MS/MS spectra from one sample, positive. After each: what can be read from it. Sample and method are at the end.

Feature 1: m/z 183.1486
[183.1496 100.0] <precursor>,
[165.0904 4.0],
[165.0681 3.6],
[141.9668 5.4],
[141.1332 3.3],
[141.1025 52.2] <C7H13N2O+>,
[141.0661 4.1],
[137.0720 4.1],
[124.1133 12.8] <C8H14N+>,
[124.0764 6.2] <C7H10NO+>,
[123.9654 6.2],
[123.0818 4.6] <C8H11O+>,
[105.0341 3.6],
[101.1068 7.4] <C5H13N2+>,
[99.0562 29.1] <C4H7N2O+>,
[98.9806 3.5],
[84.0817 9.6] <C5H10N+>,
[82.0680 4.4],
[80.9530 3.1],
[77.0402 3.4],
[59.0633 8.6],
[55.0570 6.7]
Annotation?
Likely formula C10H18N2O ([M+H]+, ion C10H19N2O+). Retention 929 s.

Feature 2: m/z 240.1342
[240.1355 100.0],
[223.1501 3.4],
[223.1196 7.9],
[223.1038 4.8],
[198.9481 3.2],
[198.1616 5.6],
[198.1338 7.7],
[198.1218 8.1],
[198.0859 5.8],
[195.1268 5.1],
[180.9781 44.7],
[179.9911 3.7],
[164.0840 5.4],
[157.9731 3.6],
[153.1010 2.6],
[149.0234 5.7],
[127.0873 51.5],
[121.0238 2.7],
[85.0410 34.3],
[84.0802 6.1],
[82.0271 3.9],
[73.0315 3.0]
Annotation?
Precursor loses C3H6 to 198.0859. Small ions: 127.0873 C6H11N2O+, 85.0410 C3H5N2O+, 84.0802 C5H10N+. No formula scored well. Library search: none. Retention 795 s.

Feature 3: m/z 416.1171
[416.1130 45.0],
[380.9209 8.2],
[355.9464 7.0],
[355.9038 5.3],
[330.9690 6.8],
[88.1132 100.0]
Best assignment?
Small ions: 88.1132 C5H14N+. No formula scored well. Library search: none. Retention 944 s.

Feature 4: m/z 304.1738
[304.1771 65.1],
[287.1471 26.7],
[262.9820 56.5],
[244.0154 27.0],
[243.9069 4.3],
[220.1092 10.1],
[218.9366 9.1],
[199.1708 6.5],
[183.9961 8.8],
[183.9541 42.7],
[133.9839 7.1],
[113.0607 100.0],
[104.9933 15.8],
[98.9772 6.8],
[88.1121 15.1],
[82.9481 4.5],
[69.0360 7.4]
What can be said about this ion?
[M+NH4]+ of C14H22O6; a weak lead is C=C(C)C(=O)OCCOCCOCCOC(=O)C(=C)C or something close to it. Retention 1026 s.

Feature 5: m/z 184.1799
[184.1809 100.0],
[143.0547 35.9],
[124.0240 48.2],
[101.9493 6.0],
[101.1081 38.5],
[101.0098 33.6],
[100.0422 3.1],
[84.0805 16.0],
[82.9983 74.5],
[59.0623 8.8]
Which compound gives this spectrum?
Small ions: 101.1081 C5H13N2+, 84.0805 C5H10N+. Commonly read as 84.0805 (lysine or pipecolate immonium), though other structures fit. No formula scored well. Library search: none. Retention 1084 s.

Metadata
Run type: pooled QC
Method: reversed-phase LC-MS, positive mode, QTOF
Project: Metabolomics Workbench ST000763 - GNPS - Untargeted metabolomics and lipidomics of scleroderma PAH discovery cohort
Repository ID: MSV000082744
